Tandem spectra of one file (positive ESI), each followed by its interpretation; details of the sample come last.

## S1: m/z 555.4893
81.0702 / 17 = C6H9+
95.0853 / 27 = C7H11+
107.0857 / 22 = C8H11+
109.1026 / 22 = C8H13+
123.1152 / 17
128.1061 / 13 = C7H14NO+
135.1168 / 14 = C10H15+
147.1145 / 25 = C6H15N2O2+
149.1308 / 17
163.1470 / 16 = C12H19+
173.1394 / 24
243.2124 / 70 = C18H27+
261.2200 / 100 = C18H29O+
278.2544 / 92
Interpretation: Best ion formula, uncertain: C36H63N2O2+. Retention 8.1 min.

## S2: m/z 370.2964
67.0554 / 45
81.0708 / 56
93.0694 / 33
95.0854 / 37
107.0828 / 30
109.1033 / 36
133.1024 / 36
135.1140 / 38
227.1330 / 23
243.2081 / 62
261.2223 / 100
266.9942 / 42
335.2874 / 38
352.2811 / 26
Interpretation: Ion formula C21H40NO4+; adduct and structure open. Retention 8.1 min.

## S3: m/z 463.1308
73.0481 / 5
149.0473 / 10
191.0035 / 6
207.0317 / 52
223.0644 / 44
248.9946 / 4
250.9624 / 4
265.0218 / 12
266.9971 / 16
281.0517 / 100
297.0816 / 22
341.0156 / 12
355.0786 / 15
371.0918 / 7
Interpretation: Reads as siloxane background ion. Retention 8.1 min.

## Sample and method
Source given for the study: unidentified soil organisms
Instrument: TripleTOF 5600
Study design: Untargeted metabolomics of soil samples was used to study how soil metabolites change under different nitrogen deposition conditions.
Material: soil
Method: positive mode, TripleTOF 5600
Dataset: Nitrogen deposition soil samples
Repository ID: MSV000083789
